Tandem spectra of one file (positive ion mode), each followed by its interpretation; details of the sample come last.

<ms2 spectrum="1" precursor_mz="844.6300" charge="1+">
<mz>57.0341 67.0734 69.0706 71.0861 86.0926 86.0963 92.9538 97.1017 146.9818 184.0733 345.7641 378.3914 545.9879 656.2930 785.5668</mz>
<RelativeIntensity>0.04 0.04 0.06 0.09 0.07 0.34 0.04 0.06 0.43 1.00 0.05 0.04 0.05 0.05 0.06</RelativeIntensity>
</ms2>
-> Low-mass fragments fit 97.1017 C7H13+, 86.0963 C5H12N+, 71.0861 C5H11+, 69.0706 C5H9+. RT 6.6 min.

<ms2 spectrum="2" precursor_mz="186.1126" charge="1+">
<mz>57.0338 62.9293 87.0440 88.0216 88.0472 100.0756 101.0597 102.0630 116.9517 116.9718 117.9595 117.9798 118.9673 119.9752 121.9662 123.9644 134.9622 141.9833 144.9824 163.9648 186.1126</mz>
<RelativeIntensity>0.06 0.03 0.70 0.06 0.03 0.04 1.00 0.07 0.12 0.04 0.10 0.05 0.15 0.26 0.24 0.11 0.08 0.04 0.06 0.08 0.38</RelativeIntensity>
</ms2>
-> Peaks explained: 101.0597 C5H9O2+, 87.0440 C4H7O2+, 57.0338 C3H5O+. Best ion formula, uncertain: C9H16NO3+. RT 6.7 min.

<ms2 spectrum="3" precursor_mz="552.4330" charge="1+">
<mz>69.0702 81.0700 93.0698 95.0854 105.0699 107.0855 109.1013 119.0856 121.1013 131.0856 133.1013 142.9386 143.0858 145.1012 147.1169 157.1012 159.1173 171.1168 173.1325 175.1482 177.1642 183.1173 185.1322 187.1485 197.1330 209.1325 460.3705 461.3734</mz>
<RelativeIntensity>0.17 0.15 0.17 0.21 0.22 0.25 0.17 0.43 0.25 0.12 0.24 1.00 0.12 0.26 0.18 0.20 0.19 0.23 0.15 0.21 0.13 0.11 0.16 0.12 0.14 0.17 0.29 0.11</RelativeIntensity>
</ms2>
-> Low-mass fragments fit 145.1012 C11H13+, 133.1013 C10H13+, 121.1013 C9H13+, 119.0856 C9H11+, 107.0855 C8H11+. RT 6.7 min.

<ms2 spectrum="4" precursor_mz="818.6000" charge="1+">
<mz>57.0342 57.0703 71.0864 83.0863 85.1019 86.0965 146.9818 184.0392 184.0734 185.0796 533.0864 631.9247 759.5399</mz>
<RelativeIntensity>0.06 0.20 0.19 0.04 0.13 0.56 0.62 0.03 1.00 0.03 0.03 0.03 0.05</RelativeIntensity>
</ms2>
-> Low-mass fragments fit 86.0965 C5H12N+, 85.1019 C6H13+, 71.0864 C5H11+, 57.0703 C4H9+, 57.0342 C3H5O+. RT 6.7 min.

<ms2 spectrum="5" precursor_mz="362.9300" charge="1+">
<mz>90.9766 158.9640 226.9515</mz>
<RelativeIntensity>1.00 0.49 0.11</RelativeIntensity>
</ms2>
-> Probably not a sample metabolite as such: salt cluster ion, C2H9O10SNa6+. RT 6.7 min.

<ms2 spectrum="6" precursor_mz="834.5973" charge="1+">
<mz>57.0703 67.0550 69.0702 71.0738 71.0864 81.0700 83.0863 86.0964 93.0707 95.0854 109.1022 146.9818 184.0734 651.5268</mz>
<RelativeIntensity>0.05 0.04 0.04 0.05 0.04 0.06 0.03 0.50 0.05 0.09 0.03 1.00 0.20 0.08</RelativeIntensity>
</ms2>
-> Main product ions: 146.9818 C2H5NaO4P+, 86.0964 C5H12N+. C46H86NNaO8P+; most likely C46H86NO8P as [M+Na]+. No structure assigned. RT 6.8 min.

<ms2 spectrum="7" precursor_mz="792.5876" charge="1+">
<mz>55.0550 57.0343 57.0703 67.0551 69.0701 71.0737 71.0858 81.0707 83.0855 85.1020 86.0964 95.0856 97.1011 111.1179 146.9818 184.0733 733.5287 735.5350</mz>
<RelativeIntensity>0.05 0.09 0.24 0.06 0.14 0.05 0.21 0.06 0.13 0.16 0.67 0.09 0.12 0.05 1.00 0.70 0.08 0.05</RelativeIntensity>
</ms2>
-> Assigned ions: 184.0733 C5H15NO4P+, 86.0964 C5H12N+, 85.1020 C6H13+, 71.0858 C5H11+, 69.0701 C5H9+, 57.0703 C4H9+. The ion is C46H83NO7P+. RT 6.8 min.

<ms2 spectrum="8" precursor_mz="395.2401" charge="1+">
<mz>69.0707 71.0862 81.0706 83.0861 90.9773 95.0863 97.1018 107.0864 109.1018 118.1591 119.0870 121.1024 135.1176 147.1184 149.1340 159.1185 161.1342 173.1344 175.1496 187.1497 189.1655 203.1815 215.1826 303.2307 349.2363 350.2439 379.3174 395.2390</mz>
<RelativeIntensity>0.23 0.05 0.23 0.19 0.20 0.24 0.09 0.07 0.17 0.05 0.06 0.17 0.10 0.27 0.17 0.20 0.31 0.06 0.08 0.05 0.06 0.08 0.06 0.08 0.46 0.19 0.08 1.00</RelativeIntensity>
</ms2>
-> Neutral losses: CH2O2 to 349.2363. Best ion formula, uncertain: C20H36NaO6+. This scan alone may not settle the call. RT 6.8 min.

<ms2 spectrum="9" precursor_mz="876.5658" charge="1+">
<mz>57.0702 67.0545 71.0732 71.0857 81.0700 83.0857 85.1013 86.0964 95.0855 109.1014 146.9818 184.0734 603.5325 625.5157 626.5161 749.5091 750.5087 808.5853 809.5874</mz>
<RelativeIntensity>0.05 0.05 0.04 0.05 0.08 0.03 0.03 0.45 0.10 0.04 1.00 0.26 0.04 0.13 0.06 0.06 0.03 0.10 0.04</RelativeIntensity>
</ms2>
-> Low-mass fragments fit 95.0855 C7H11+, 86.0964 C5H12N+, 81.0700 C6H9+, 67.0545 C5H7+. RT 6.8 min.

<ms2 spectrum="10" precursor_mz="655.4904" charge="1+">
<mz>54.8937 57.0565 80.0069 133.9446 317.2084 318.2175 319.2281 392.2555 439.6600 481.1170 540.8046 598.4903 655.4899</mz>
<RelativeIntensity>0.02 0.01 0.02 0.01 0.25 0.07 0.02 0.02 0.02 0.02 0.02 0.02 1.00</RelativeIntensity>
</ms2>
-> Peaks explained: 319.2281 C20H31O3+, 317.2084 C18H30NaO3+. Best ion formula, uncertain: C39H68NaO6+. RT 6.8 min.

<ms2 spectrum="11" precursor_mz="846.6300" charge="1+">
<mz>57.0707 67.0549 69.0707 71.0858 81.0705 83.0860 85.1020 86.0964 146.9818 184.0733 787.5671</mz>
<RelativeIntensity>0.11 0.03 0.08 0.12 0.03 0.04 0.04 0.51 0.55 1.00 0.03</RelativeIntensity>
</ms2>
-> Best ion formula, uncertain: C48H90NNaO7P+. This ion alone may not settle the call. RT 6.8 min.

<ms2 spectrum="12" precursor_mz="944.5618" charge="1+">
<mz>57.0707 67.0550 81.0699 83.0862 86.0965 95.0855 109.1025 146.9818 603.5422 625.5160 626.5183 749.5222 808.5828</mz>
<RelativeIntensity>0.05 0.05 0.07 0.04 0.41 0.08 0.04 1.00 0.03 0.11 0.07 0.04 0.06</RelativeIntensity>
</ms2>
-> Low-mass fragments fit 95.0855 C7H11+, 86.0965 C5H12N+, 81.0699 C6H9+, 67.0550 C5H7+. RT 6.8 min.

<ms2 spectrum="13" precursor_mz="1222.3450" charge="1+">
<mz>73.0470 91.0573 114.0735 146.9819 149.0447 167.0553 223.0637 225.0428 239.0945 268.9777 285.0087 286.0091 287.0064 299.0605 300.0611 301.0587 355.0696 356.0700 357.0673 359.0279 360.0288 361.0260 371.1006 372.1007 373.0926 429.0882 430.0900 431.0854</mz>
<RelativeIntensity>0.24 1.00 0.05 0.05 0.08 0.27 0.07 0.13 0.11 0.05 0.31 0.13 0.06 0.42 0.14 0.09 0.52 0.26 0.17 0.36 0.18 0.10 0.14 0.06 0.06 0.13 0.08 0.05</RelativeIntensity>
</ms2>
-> Reads as siloxane background ion. RT 6.8 min.

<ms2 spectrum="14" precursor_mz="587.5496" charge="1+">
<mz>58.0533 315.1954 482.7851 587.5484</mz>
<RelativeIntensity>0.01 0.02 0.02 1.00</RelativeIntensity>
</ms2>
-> The ion is C36H72N2NaO2+. This ion alone may not settle the call. RT 6.9 min.

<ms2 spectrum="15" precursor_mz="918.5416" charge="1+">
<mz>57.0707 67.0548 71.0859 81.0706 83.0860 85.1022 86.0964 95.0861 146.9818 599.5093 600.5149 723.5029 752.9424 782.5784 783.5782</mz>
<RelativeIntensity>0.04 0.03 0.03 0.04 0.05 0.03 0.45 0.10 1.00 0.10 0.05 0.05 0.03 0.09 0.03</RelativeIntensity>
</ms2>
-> Low-mass fragments fit 95.0861 C7H11+, 86.0964 C5H12N+. RT 6.9 min.

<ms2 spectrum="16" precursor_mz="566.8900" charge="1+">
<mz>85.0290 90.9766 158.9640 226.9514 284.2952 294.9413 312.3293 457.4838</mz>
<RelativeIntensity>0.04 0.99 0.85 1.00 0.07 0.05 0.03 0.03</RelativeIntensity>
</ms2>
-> Reads as inorganic or metal-containing ion. RT 6.9 min.

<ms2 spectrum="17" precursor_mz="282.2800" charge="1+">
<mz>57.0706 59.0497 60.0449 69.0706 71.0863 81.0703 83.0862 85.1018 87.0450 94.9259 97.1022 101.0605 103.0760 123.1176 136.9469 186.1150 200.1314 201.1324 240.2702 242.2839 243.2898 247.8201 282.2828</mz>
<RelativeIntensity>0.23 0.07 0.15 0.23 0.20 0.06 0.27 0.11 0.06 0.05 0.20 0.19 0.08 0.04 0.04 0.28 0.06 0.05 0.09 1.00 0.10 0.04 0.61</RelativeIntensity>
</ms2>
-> Formula candidates: C18H36NO+ (57% of fragment height). If C18H36NO+: peaks explained: 83.0862 C6H11+, 69.0706 C5H9+, 57.0706 C4H9+. RT 6.9 min.

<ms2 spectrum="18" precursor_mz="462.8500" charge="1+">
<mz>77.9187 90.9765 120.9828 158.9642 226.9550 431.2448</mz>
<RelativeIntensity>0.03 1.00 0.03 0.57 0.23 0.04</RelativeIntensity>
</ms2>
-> Probably not a sample metabolite as such: salt cluster ion, C4H8O10Cl2Na6K+. RT 6.9 min.

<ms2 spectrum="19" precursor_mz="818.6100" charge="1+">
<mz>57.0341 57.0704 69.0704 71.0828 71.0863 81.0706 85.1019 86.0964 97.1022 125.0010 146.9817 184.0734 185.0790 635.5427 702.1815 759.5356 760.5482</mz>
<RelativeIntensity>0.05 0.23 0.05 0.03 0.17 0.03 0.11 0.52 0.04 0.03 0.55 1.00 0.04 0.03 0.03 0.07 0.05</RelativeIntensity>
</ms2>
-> C48H85NO7P+; most likely C48H84NO7P as [M+H]+. No structure assigned. This scan alone may not settle the call. RT 6.9 min.

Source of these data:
Organism: Homo sapiens
Instrument: Q Exactive
Preparation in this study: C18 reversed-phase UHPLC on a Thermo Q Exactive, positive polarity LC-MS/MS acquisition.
Material: blood plasma
Method: C18 RP-UHPLC, positive mode, Q Exactive
Title: ONR HumanStudy
